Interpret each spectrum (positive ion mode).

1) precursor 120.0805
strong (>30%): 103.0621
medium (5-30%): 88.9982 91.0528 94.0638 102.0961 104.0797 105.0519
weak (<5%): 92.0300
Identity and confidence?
Ion formula probably C8H10N+. This scan alone may not settle the call. Much of the strong signal is not assigned to this ion. RT = 8.3 min

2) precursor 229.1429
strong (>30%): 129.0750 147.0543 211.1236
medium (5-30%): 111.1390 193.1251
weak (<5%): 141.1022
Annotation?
Ion formula C12H21O4+; adduct and structure open. This scan alone may not settle the call. Much of the strong signal is not assigned to this ion. RT = 8.2 min

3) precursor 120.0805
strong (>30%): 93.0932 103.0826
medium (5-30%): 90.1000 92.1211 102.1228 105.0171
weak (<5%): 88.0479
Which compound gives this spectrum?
Ion formula probably C8H10N+. This scan alone may not settle the call. Much of the strong signal is not assigned to this ion. RT = 8.4 min

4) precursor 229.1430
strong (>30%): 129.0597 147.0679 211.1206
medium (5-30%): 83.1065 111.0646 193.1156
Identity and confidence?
Ion formula probably C12H21O4+. This scan alone may not settle the call. Much of the strong signal is not assigned to this ion. RT = 8.2 min

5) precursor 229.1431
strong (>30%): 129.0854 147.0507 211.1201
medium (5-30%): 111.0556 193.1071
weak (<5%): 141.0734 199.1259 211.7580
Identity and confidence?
Ion formula probably C12H21O4+. This scan alone may not settle the call. Much of the strong signal is not assigned to this ion. RT = 8.4 min

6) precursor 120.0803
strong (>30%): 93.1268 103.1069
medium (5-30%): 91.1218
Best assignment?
Ion formula probably C8H10N+. This scan alone may not settle the call. Much of the strong signal is not assigned to this ion. RT = 8.0 min

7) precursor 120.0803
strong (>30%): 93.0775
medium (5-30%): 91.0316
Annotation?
Ion formula C8H10N+; adduct and structure open. This scan alone may not settle the call. Much of the strong signal is not assigned to this ion. RT = 8.0 min

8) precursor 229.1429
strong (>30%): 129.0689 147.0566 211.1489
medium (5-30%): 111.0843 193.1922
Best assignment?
Ion formula probably C12H21O4+. This scan alone may not settle the call. Much of the strong signal is not assigned to this ion. RT = 7.9 min

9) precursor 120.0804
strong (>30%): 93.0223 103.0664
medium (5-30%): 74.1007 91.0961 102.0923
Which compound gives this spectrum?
Ion formula probably C8H10N+. This scan alone may not settle the call. Much of the strong signal is not assigned to this ion. RT = 8.3 min

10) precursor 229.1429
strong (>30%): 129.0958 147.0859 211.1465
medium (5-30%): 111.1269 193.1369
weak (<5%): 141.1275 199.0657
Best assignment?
Ion formula probably C12H21O4+. This scan alone may not settle the call. Much of the strong signal is not assigned to this ion. RT = 8.3 min

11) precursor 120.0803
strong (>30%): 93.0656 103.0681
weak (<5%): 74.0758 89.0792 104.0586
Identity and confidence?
Ion formula probably C8H10N+. This scan alone may not settle the call. Much of the strong signal is not assigned to this ion. RT = 7.9 min

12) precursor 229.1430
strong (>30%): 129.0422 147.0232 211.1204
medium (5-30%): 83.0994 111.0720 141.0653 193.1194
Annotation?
Ion formula probably C12H21O4+. This scan alone may not settle the call. Much of the strong signal is not assigned to this ion. RT = 7.9 min

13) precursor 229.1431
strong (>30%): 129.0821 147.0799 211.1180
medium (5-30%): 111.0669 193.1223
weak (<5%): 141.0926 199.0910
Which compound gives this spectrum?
Ion formula probably C12H21O4+. This scan alone may not settle the call. Much of the strong signal is not assigned to this ion. RT = 8.2 min

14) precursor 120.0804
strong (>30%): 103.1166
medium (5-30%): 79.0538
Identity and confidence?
Ion formula probably C8H10N+. This scan alone may not settle the call. Much of the strong signal is not assigned to this ion. RT = 8.2 min

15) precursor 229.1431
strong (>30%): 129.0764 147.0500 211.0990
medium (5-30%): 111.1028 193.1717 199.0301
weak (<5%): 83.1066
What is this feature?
Ion formula probably C12H21O4+. This scan alone may not settle the call. Much of the strong signal is not assigned to this ion. RT = 8.3 min

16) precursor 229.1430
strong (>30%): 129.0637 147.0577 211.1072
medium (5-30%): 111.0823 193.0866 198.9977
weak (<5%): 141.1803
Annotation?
Ion formula C12H21O4+; adduct and structure open. This scan alone may not settle the call. Much of the strong signal is not assigned to this ion. RT = 8.3 min

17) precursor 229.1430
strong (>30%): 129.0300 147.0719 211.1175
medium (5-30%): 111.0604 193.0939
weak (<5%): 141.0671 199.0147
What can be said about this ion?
Ion formula probably C12H21O4+. This scan alone may not settle the call. Much of the strong signal is not assigned to this ion. RT = 8.3 min

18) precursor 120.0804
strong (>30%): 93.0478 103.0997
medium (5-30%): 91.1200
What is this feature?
Ion formula probably C8H10N+. This scan alone may not settle the call. Much of the strong signal is not assigned to this ion. RT = 8.1 min

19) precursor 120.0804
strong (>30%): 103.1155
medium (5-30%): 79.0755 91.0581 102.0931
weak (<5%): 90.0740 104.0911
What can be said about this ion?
Ion formula probably C8H10N+. This scan alone may not settle the call. Much of the strong signal is not assigned to this ion. RT = 7.9 min

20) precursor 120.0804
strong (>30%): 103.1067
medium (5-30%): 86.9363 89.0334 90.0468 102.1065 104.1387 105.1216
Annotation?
Ion formula probably C8H10N+. This scan alone may not settle the call. Much of the strong signal is not assigned to this ion. RT = 7.9 min

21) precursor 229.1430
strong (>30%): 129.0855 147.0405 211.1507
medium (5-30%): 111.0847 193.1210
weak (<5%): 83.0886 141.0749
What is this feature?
Ion formula probably C12H21O4+. This scan alone may not settle the call. Much of the strong signal is not assigned to this ion. RT = 7.9 min

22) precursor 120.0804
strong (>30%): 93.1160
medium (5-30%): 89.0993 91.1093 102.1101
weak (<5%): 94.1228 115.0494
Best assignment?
Ion formula probably C8H10N+. This scan alone may not settle the call. Much of the strong signal is not assigned to this ion. RT = 8.3 min

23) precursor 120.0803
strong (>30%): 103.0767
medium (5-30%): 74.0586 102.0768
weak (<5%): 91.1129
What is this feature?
Ion formula probably C8H10N+. This scan alone may not settle the call. Much of the strong signal is not assigned to this ion. RT = 8.2 min

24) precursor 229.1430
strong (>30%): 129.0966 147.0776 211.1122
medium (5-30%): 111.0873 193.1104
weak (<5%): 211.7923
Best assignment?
Ion formula probably C12H21O4+. This scan alone may not settle the call. Much of the strong signal is not assigned to this ion. RT = 8.2 min

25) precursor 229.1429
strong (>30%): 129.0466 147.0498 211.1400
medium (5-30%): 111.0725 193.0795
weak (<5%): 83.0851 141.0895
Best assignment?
Ion formula C12H21O4+; adduct and structure open. This scan alone may not settle the call. Much of the strong signal is not assigned to this ion. RT = 7.9 min

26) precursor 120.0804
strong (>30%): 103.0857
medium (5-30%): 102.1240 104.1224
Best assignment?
Ion formula probably C8H10N+. This scan alone may not settle the call. Much of the strong signal is not assigned to this ion. RT = 8.1 min

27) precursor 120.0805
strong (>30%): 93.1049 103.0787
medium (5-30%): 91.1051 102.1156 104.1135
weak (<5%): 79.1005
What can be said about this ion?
Ion formula probably C8H10N+. This scan alone may not settle the call. Much of the strong signal is not assigned to this ion. RT = 8.3 min

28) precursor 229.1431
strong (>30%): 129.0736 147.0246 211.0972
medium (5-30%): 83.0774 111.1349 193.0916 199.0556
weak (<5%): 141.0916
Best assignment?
Ion formula C12H21O4+; adduct and structure open. This scan alone may not settle the call. Much of the strong signal is not assigned to this ion. RT = 8.3 min

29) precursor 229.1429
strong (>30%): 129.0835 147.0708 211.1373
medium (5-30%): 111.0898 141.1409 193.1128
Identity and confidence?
Ion formula probably C12H21O4+. This scan alone may not settle the call. Much of the strong signal is not assigned to this ion. RT = 7.9 min

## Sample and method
Source: Homo sapiens
MS platform: LTQ Orbitrap Velos (Thermo Scientific)
Material: maternal plasma
Dataset: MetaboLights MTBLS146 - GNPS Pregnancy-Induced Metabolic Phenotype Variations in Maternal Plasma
